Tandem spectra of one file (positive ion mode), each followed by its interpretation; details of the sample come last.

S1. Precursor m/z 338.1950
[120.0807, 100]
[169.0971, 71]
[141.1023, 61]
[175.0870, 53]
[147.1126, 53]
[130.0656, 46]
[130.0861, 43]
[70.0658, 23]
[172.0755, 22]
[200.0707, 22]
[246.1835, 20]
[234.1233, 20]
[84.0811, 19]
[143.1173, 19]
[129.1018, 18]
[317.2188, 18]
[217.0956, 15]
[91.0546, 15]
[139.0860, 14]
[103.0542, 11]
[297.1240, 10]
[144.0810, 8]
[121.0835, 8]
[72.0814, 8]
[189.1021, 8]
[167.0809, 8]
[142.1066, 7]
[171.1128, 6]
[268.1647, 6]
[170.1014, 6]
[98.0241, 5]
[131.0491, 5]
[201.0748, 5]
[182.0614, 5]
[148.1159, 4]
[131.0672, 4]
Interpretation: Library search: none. No formula scored well. Small ions: 171.1128 C8H15N2O2+, 147.1126 C6H15N2O2+, 144.0810 C10H10N+, 141.1023 C7H13N2O+, 130.0861 C6H12NO2+, 130.0656 C9H8N+, 129.1018 C6H13N2O+, 120.0807 C8H10N+, 103.0542 C8H7+, 98.0241 C4H4NO2+, 91.0546 C7H7+, 84.0811 C5H10N+. Commonly read as 130.0656 (indole methylene), 120.0807 (phenylalanine immonium), 84.0811 (lysine or pipecolate immonium), though other structures fit. tR 174 s.

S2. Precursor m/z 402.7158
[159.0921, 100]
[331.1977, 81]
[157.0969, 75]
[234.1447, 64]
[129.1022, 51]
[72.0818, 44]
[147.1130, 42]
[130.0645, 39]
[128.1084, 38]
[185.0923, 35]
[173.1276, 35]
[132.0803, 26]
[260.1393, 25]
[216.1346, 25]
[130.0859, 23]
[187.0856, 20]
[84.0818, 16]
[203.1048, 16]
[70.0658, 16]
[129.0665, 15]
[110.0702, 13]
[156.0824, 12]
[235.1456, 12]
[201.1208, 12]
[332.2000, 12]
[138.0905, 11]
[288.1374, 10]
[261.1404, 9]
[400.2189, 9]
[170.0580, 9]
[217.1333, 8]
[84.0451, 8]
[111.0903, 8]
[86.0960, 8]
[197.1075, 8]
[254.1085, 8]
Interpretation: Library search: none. No formula scored well. Small ions: 159.0921 C10H11N2+, 157.0969 C7H13N2O2+, 147.1130 C6H15N2O2+, 130.0859 C6H12NO2+, 129.1022 C6H13N2O+, 86.0960 C5H12N+. Commonly read as 159.0921 (tryptophan immonium), though other structures fit. tR 171 s.

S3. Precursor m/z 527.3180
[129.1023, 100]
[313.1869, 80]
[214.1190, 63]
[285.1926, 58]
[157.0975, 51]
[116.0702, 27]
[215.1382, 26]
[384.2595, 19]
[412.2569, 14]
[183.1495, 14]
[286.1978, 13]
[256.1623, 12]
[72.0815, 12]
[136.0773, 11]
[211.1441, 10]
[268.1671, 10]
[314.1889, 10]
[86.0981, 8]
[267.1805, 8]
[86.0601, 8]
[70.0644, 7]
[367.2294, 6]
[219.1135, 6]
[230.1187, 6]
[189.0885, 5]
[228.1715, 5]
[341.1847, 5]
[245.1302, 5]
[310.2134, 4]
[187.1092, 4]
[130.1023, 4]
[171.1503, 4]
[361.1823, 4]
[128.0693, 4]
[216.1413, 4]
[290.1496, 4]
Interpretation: Likely formula C24H42N6O7 ([M+H]+, ion C24H43N6O7+). Class: Polypeptides. Estimated probability 0.88. tR 192 s.
Possible structures for C24H42N6O7 [M+H]+ (probability): 0.15 CC(C)C(NC(=O)CN)C(=O)NCC(=O)NC(C(=O)NC(C(=O)N1CCCC1C(=O)O)C(C)C)C(C)C (in silico); 0.85 other
Peaks: 384.2595 C18H34N5O4+; 367.2294 C13H31N6O6+; 361.1823 C13H25N6O6+; 313.1869 C14H25N4O4+; 310.2134 C16H28N3O3+; 285.1926 C13H25N4O3+; 267.1805 C12H27O6+; 256.1623 C7H22N5O5+; 228.1715 C11H22N3O2+; 219.1135 C12H15N2O2+; 214.1190 C9H16N3O3+; 211.1441 C11H19N2O2+; 189.0885 C8H9N6+; 183.1495 C10H19N2O+; 157.0975 C7H13N2O2+; 129.1023 C6H13N2O+; 116.0702 C5H10NO2+; 86.0601 C4H8NO+; 72.0815 C4H10N+; 70.0644 C4H8N+

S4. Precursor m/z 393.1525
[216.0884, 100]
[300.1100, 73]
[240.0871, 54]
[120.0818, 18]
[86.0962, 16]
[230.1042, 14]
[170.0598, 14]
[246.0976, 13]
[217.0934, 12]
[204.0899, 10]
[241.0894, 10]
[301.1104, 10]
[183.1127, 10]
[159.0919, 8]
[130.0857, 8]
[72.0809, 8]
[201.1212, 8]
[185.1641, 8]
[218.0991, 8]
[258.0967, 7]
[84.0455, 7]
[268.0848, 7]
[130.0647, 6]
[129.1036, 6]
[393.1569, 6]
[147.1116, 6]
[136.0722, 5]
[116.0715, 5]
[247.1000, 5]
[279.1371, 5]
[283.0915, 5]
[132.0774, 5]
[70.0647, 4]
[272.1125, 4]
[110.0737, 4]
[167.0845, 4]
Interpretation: Tentatively COC(=O)NC(C(=O)OC)C(O)Cc1c(C)nc2n(C)c3nc[nH]c3c(=O)n12 (C16H20N6O6, [M+H]+). Estimated probability 0.53. tR 181 s.
Possible structures for C16H20N6O6 [M+H]+ (probability): 0.53 COC(=O)NC(C(=O)OC)C(O)Cc1c(C)nc2n(C)c3nc[nH]c3c(=O)n12; 0.47 other
Peaks: 300.1100 C14H14N5O3+; 272.1125 C12H18NO6+; 258.0967 C11H16NO6+; 246.0976 C10H16NO6+; 240.0871 C11H14NO5+; 230.1042 C11H12N5O+; 216.0884 C10H10N5O+; 204.0899 C11H12N2O2+•; 183.1127 C9H15N2O2+; 170.0598 C11H8NO+; 159.0919 C10H11N2+; 136.0722 C3H10N3O3+; 132.0774 C4H10N3O2+; 130.0857 C6H12NO2+; 130.0647 C9H8N+; 120.0818 C8H10N+; 116.0715 C5H10NO2+; 86.0962 C5H12N+; 72.0809 C4H10N+; 70.0647 C4H8N+

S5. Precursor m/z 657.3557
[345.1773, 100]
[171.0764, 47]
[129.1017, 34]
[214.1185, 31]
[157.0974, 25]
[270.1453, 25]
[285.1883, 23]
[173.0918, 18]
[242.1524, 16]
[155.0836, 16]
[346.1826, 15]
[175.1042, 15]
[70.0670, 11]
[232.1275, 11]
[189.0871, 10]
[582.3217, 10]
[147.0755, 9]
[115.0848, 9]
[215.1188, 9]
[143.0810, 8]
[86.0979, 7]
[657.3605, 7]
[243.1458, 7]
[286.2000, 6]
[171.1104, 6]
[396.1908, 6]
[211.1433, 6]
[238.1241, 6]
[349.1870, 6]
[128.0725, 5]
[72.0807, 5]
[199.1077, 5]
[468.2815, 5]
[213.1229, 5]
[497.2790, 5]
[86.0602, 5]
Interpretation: Ion formula probably C28H49N8O10+. Estimated probability 0.66. tR 188 s.
Peaks: 657.3605 C28H49N8O10+ precursor; 349.1870 C17H25N4O4+; 285.1883 C8H25N6O5+; 243.1458 C10H19N4O3+; 242.1524 C14H18N4+•; 214.1185 C9H16N3O3+; 213.1229 C10H17N2O3+; 211.1433 C11H19N2O2+; 199.1077 C9H15N2O3+; 189.0871 C7H13N2O4+; 173.0918 C7H13N2O3+; 171.0764 C7H11N2O3+; 157.0974 C7H13N2O2+; 143.0810 C6H11N2O2+; 129.1017 C6H13N2O+; 86.0602 C4H8NO+; 72.0807 C4H10N+

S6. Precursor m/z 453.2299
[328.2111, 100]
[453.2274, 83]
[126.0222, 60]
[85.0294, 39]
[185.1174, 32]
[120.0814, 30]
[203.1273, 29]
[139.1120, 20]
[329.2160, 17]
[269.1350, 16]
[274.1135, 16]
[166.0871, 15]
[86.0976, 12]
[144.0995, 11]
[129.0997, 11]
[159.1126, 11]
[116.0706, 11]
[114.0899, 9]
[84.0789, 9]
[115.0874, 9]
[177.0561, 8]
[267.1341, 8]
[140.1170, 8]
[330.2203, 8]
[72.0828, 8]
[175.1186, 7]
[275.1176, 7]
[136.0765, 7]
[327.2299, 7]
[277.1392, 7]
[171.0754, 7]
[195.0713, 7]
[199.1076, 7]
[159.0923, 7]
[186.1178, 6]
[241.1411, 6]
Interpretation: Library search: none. No formula scored well. Small ions: 159.1126 C7H15N2O2+, 139.1120 C9H15O+, 116.0706 C5H10NO2+. tR 191 s.

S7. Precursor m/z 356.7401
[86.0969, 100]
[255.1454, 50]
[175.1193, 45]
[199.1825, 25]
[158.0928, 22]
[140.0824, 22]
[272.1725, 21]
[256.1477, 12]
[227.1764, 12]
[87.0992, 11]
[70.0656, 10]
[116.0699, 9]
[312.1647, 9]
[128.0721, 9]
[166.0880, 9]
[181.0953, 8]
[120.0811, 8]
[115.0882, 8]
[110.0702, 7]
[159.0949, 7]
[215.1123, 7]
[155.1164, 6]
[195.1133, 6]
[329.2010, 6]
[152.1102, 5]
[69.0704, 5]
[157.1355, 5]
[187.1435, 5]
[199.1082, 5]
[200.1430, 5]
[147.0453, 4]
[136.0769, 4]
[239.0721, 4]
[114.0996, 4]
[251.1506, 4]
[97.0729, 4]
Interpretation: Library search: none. No formula scored well. Small ions: 140.0824 C6H10N3O+, 120.0811 C8H10N+, 86.0969 C5H12N+, 70.0656 C4H8N+. Commonly read as 86.0969 (leucine or isoleucine immonium), though other structures fit. tR 191 s.

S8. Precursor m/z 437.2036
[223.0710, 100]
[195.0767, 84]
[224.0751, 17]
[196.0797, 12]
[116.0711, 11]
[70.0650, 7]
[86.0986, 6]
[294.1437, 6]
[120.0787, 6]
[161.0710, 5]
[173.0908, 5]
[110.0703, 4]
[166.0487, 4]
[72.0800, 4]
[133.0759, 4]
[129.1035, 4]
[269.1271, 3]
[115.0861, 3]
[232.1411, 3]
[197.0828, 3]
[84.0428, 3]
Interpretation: Ion formula probably C20H29N4O7+. Estimated probability 0.58. tR 172 s.
Peaks: 223.0710 C10H11N2O4+; 195.0767 C9H11N2O3+; 161.0710 C9H9N2O+; 133.0759 C8H9N2+; 116.0711 C5H10NO2+; 72.0800 C4H10N+; 70.0650 C4H8N+

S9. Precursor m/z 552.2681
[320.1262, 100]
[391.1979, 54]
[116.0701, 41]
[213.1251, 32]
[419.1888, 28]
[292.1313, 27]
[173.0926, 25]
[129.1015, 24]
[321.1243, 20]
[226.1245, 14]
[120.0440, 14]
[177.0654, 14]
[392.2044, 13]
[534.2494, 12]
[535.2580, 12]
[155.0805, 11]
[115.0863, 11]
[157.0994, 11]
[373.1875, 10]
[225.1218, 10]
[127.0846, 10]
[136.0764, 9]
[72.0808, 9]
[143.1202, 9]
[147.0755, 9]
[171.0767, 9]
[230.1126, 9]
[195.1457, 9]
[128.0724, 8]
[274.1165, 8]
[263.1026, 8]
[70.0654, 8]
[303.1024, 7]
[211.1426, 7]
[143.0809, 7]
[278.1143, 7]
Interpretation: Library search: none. No formula scored well. Small ions: 173.0926 C7H13N2O3+, 171.0767 C7H11N2O3+, 120.0440 C7H6NO+, 115.0863 C5H11N2O+, 72.0808 C4H10N+, 70.0654 C4H8N+. tR 186 s.

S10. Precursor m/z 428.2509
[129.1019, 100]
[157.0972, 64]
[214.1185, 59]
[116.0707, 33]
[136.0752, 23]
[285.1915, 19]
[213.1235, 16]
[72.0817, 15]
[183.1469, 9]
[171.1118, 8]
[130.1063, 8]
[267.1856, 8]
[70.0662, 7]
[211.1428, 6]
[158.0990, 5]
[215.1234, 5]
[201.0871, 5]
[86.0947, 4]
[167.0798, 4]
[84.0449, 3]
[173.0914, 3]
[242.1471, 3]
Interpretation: [M+H]+ of C19H33N5O6; a weak lead is CC(C)C(NC(=O)CN)C(=O)NCC(=O)NC(C(=O)N1CCCC1C(=O)O)C(C)C or something close to it. Estimated probability 0.59. tR 176 s.
Possible structures for C19H33N5O6 [M+H]+ (probability): 0.59 CC(C)C(NC(=O)CN)C(=O)NCC(=O)NC(C(=O)N1CCCC1C(=O)O)C(C)C; 0.41 other
Peaks: 285.1915 C13H25N4O3+; 267.1856 C18H23N2+; 214.1185 C9H16N3O3+; 213.1235 C10H17N2O3+; 201.0871 C8H13N2O4+; 157.0972 C7H13N2O2+; 136.0752 C8H10NO+; 129.1019 C6H13N2O+; 116.0707 C5H10NO2+; 72.0817 C4H10N+; 70.0662 C4H8N+

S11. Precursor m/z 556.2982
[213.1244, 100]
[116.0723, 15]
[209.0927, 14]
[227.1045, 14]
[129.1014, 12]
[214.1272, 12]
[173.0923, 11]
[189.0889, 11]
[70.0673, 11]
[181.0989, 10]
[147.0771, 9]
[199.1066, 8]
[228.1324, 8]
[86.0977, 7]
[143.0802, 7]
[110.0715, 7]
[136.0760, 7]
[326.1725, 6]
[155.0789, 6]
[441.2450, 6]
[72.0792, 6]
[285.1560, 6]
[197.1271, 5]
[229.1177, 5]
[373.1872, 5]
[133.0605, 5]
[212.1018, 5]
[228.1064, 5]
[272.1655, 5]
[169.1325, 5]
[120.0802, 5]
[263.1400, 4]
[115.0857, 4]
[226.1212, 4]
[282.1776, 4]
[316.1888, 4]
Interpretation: Likely formula C25H41N5O9 ([M+H]+, ion C25H42N5O9+). A better scan would help confirm this. Estimated probability 0.92. tR 177 s.
Possible structures for C25H41N5O9 [M+H]+ (probability): 0.19 CC(=O)NC(C(=O)NC(C(=O)NC(C(=O)N1CCCC1C(=O)N1CCCC1C(=O)O)C(C)C)C(C)O)C(C)O (in silico); 0.81 other
Peaks: 285.1560 C12H21N4O4+; 282.1776 C9H24N5O5+; 272.1655 C17H22NO2+; 263.1400 C14H19N2O3+; 229.1177 C10H17N2O4+; 227.1045 C13H13N3O+•; 213.1244 C10H17N2O3+; 209.0927 C10H13N2O3+; 189.0889 C10H11N3O+•; 173.0923 C7H13N2O3+; 147.0771 C5H11N2O3+; 136.0760 C8H10NO+; 133.0605 C4H9N2O3+; 129.1014 C6H13N2O+; 120.0802 C8H10N+; 110.0715 C5H8N3+

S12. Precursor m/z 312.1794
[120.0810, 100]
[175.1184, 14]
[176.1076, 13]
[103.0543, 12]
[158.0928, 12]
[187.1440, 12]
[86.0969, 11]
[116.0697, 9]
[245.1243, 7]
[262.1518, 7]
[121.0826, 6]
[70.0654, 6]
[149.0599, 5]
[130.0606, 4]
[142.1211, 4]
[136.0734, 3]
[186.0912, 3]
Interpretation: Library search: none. No formula scored well. Small ions: 120.0810 C8H10N+, 103.0543 C8H7+, 86.0969 C5H12N+, 70.0654 C4H8N+. Commonly read as 120.0810 (phenylalanine immonium), though other structures fit. tR 173 s.

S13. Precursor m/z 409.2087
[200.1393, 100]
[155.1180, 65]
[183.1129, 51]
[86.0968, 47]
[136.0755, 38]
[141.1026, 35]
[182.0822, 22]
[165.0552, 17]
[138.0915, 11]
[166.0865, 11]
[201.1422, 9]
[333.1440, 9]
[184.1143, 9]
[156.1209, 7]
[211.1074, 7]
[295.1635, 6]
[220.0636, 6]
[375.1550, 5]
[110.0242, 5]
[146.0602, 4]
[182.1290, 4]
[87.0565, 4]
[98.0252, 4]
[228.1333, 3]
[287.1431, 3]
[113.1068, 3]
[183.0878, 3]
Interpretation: [M+H]+ of C19H28N4O6; a weak lead is Asn-Leu-Tyr, CC(C)CC(NC(=O)C(N)CC(N)=O)C(=O)NC(Cc1ccc(O)cc1)C(=O)O or something close to it. Estimated probability 0.52. tR 170 s.
Possible structures for C19H28N4O6 [M+H]+ (probability): 0.42 Asn-Leu-Tyr, CC(C)CC(NC(=O)C(N)CC(N)=O)C(=O)NC(Cc1ccc(O)cc1)C(=O)O; 0.10 Asn-Ile-Tyr, CCC(C)C(NC(=O)C(N)CC(N)=O)C(=O)NC(Cc1ccc(O)cc1)C(=O)O; 0.48 other
Peaks: 333.1440 C17H21N2O5+; 211.1074 C10H15N2O3+; 200.1393 C9H18N3O2+; 183.1129 C9H15N2O2+; 182.1290 C9H16N3O+; 182.0822 C9H12NO3+; 166.0865 C9H12NO2+; 165.0552 C9H9O3+; 155.1180 C8H15N2O+; 146.0602 C9H8NO+; 141.1026 C7H13N2O+; 138.0915 C8H12NO+; 136.0755 C8H10NO+; 110.0242 C5H4NO2+; 86.0968 C5H12N+

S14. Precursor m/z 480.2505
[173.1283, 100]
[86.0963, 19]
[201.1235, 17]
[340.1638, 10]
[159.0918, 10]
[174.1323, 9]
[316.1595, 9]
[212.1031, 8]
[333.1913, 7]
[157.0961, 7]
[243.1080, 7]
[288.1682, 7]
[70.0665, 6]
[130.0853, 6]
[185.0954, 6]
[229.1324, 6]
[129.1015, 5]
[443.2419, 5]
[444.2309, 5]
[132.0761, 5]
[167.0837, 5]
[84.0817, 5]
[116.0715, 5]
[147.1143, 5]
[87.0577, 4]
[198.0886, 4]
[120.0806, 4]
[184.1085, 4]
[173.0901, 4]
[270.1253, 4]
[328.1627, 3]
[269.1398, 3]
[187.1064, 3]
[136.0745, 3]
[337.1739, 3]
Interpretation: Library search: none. No formula scored well. Small ions: 173.1283 C8H17N2O2+, 159.0918 C10H11N2+, 86.0963 C5H12N+. Commonly read as 86.0963 (leucine or isoleucine immonium), though other structures fit. tR 183 s.

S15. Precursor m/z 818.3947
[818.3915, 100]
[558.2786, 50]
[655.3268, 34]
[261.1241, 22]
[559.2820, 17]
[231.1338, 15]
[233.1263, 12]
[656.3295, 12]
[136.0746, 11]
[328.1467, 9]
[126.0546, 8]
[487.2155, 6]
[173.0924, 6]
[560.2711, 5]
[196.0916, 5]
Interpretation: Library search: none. No formula scored well. Small ions: 173.0924 C7H13N2O3+, 126.0546 C6H8NO2+. tR 162 s.

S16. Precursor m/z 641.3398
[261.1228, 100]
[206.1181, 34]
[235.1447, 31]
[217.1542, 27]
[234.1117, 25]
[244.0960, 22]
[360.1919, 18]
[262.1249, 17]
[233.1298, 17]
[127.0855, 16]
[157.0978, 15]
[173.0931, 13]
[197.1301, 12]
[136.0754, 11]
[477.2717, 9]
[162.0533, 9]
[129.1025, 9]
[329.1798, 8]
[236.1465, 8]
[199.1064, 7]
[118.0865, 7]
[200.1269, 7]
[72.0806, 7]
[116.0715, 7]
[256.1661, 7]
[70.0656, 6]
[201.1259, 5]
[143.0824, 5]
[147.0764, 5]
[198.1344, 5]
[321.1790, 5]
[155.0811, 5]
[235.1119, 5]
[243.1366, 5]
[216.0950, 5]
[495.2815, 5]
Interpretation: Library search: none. No formula scored well. Small ions: 147.0764 C5H11N2O3+, 136.0754 C8H10NO+, 129.1025 C6H13N2O+, 118.0865 C5H12NO2+, 72.0806 C4H10N+, 70.0656 C4H8N+. tR 181 s.

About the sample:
Organism or sample type: Acinonyx jubatus
MS platform: maXis
Study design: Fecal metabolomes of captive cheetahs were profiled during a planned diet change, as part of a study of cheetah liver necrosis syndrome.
Material: feces
Extract: 50% methanol
Treatment: beef-only diet
Method: C18 UHPLC, maXis Q-TOF, positive mode
Project: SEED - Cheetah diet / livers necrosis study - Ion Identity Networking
Keywords: cheetah, liver, diet, food, fecal
Accession: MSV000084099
